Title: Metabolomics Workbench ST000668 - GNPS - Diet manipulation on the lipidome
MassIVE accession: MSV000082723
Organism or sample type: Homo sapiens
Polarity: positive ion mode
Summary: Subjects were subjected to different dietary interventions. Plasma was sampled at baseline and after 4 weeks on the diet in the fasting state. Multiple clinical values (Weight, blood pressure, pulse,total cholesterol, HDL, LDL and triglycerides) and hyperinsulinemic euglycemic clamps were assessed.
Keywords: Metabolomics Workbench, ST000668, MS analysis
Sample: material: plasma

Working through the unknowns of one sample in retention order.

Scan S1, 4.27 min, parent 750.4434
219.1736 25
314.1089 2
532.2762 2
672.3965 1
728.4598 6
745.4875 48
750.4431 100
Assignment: Best ion formula, uncertain: C44H61N3NaO6+.

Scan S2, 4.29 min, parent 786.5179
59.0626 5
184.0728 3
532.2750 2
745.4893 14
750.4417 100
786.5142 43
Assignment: Best ion formula, uncertain: C46H68N5O6+. This ion alone may not settle the call. Much of the strong signal is not assigned to this ion.

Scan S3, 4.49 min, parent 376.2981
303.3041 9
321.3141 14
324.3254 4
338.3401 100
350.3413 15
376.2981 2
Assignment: Best ion formula, uncertain: C22H43KNO+. This ion alone may not settle the call. Much of the strong signal is not assigned to this ion.

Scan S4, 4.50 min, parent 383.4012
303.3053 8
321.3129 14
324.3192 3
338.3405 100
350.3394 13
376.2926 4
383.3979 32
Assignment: Best ion formula, uncertain: C24H51N2O+. This scan alone may not settle the call. Confidence 0.84.
Structure candidates for C24H51N2O [M]+, most likely first: 0.30 trimethyl-[3-(octadecanoylamino)propyl]azanium, CCCCCCCCCCCCCCCCCC(=O)NCCC[N+](C)(C)C | 0.70 none of these
Annotated peaks: 338.3405: C22H44NO+ (loss of C2H7N) | 383.3979: precursor

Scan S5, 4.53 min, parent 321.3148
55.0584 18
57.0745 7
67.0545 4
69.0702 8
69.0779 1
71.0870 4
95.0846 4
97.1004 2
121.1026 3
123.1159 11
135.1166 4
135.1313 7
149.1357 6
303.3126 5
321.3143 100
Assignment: Best ion formula, uncertain: C22H41O+.

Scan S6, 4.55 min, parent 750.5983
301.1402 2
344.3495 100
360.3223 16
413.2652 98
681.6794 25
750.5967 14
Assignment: Tentative formulas, best first: C41H85NO8P+, score 0.61. The first would be C41H84NO8P as [M+H]+. Under C41H85NO8P+: fragments: 413.2652 C19H42O7P+, 344.3495 C21H46NO2+.

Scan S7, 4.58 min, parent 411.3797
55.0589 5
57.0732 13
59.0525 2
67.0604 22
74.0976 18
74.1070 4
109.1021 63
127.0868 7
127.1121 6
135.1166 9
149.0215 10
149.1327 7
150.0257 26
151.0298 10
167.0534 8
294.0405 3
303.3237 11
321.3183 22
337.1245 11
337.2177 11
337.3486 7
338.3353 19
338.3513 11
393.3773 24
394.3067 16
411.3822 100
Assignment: Best ion formula, uncertain: C26H51O3+. This scan alone may not settle the call.

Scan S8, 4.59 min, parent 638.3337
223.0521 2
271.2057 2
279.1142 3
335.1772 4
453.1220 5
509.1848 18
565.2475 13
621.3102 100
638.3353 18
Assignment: Best ion formula, uncertain: C33H54NO7P2+. Confidence 0.59.
Structure candidates for C33H50O7P2 [M+NH4]+, most likely first: 0.39 CC(C)(C)c1ccc(OP2OCC3(CO2)COP(=O)(Oc2ccc(C(C)(C)C)cc2C(C)(C)C)OC3)c(C(C)(C)C)c1 | 0.61 none of these
Annotated peaks: 453.1220: C21H27O7P2+ | 509.1848: C25H35O7P2+ | 565.2475: C29H43O7P2+ (loss of C4H11N) | 621.3102: C33H51O7P2+ (loss of NH3) | 638.3353: precursor

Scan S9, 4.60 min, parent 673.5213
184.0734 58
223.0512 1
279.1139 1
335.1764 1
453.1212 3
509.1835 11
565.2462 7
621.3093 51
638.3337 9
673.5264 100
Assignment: Ion C37H74N2O6P+, likely [M+H]+ of C37H73N2O6P; structure open.

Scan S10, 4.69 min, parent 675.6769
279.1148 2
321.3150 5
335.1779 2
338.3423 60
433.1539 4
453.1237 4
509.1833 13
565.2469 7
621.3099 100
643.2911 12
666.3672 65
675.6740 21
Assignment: Ion formula C44H87N2O2+; adduct and structure open. Much of the strong signal is not assigned to this ion.

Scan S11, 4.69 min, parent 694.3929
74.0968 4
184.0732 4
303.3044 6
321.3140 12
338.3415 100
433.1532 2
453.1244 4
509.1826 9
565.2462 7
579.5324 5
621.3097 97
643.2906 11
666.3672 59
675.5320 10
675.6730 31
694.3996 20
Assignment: Tentative formulas, best first: C40H56NO9+, score 0.15.

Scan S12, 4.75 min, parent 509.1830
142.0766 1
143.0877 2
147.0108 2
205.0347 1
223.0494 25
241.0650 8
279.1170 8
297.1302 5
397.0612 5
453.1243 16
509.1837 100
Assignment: Reads as metal adduct ion. Confidence 0.66.

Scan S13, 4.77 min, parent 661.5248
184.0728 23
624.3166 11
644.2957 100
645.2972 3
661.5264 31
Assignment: Ion formula C36H74N2O6P+; adduct and structure open. Much of the strong signal is not assigned to this ion.

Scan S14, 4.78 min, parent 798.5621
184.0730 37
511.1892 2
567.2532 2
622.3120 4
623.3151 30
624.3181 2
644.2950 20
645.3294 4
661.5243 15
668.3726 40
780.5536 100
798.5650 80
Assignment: Ion C44H81NO9P+, likely [M+H]+ of C44H80NO9P; structure open. This scan alone may not settle the call. Confidence 0.84.
Annotated peaks: 184.0730: C5H15NO4P+ | 780.5536: C44H79NO8P+ (loss of H2O) | 798.5650: precursor

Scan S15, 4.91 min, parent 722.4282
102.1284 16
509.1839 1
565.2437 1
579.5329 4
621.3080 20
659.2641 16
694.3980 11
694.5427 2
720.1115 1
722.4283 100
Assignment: Mass differences fit C2H4 to 694.3980. By mass alone: 102.1284 C6H16N+.

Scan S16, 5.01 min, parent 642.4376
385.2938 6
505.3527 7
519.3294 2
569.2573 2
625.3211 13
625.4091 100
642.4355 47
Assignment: Best ion formula, uncertain: C38H60NO7+. Confidence 0.51.
Structure candidates for C38H56O7 [M+NH4]+, most likely first: 0.10 CCCCCCCCCCCCCCCC(=O)OCC(O)C1OC(c2ccc(C)cc2)OC2COC(c3ccc(C)cc3)OC21 (in silico) | 0.90 none of these
Annotated peaks: 385.2938: C22H41O5+ | 505.3527: C30H49O6+ | 625.4091: C38H57O7+ (loss of NH3) | 642.4355: precursor
